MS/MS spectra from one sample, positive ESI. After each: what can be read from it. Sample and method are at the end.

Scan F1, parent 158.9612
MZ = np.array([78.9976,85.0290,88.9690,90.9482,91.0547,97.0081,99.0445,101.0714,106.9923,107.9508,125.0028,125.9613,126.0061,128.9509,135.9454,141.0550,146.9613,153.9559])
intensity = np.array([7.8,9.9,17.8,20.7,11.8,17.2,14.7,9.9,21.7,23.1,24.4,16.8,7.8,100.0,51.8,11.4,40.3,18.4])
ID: Probably not a sample metabolite as such: iron adduct ion, FeC3H5NO3+. (p = 0.97). Eluted at 1.8 min.

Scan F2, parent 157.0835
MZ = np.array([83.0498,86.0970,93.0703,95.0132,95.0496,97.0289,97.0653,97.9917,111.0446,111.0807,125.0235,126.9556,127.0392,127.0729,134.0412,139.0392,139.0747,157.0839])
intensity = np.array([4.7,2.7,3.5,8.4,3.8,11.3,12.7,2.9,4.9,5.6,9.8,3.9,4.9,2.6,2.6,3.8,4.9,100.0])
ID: Losses from the precursor: CH2O to 127.0729. Fragments with one fitting formula: 111.0446 C6H7O2+, 97.0289 C5H5O2+. No formula scored well. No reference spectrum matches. Eluted at 1.9 min.

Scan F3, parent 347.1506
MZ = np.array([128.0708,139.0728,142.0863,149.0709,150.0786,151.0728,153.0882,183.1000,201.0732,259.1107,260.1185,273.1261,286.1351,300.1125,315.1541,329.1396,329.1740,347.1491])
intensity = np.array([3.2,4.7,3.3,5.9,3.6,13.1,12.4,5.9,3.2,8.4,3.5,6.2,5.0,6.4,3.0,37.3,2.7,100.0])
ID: Ion formula probably C20H19N4O2+. A better scan would help confirm this. (p = 0.68). Eluted at 1.9 min.
Annotated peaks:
  347.1491 precursor
  329.1396 C20H17N4O+ (loss of H2O)
  300.1125 C19H14N3O+ (loss of CH5NO)
  273.1261 C18H15N3+•
  260.1185 C17H14N3+ (loss of C3H5NO2)
  259.1107 C17H13N3+•
  183.1000 C8H13N3O2+•
  149.0709 C8H9N2O+
  142.0863 C7H12NO2+
  128.0708 C6H10NO2+

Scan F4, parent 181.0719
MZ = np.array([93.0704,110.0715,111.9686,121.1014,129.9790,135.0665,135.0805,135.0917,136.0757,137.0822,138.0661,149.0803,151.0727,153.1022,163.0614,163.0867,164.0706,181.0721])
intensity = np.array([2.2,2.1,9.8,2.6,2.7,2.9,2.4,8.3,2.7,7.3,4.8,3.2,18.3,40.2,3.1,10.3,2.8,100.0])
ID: C7H9N4O2+; most likely C7H8N4O2 as [M+H]+. No structure assigned. Eluted at 2.0 min.

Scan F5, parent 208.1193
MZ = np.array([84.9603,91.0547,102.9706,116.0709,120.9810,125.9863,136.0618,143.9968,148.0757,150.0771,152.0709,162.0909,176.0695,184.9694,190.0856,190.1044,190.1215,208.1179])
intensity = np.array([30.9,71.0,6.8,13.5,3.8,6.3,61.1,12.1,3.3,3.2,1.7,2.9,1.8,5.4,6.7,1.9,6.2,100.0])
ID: Fragments with one fitting formula: 136.0618 C5H6N5+, 116.0709 C5H10NO2+. Possible markers: 136.0618 (protonated adenine). No formula scored well. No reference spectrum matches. Eluted at 2.0 min.

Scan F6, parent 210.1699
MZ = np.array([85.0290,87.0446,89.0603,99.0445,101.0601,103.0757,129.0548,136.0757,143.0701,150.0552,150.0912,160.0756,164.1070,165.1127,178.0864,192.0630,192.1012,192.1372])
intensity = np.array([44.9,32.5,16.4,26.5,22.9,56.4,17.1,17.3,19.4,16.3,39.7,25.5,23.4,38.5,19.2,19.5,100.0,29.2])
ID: Ion formula C9H24NO4+; adduct and structure open. A better scan would help confirm this. Eluted at 2.1 min.

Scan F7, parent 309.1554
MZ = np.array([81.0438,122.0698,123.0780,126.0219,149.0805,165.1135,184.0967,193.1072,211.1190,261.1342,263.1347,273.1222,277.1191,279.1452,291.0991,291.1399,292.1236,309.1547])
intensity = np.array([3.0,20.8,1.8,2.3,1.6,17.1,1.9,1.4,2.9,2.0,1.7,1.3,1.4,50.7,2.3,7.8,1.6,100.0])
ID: Ion formula probably C14H21N4O4+. A better scan would help confirm this. (p = 0.83). Eluted at 2.2 min.
Annotated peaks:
  309.1547 precursor
  279.1452 C13H19N4O3+ (loss of CH2O)
  211.1190 C9H15N4O2+ (loss of C5H6O2)
  165.1135 C8H13N4+
  81.0438 C4H5N2+

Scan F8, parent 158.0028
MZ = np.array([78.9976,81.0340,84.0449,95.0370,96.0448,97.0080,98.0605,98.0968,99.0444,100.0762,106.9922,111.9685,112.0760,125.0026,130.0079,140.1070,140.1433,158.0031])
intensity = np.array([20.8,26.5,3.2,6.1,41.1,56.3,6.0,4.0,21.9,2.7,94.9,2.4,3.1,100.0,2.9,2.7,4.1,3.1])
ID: No formula scored well. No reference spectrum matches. Eluted at 2.2 min.

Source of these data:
Source given for the study: environmental samples
Acquired on: Q Exactive
Preparation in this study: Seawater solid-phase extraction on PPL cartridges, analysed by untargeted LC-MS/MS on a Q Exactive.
Material: coastal sea water DOM
Extract: PPL solid-phase extraction
Dataset: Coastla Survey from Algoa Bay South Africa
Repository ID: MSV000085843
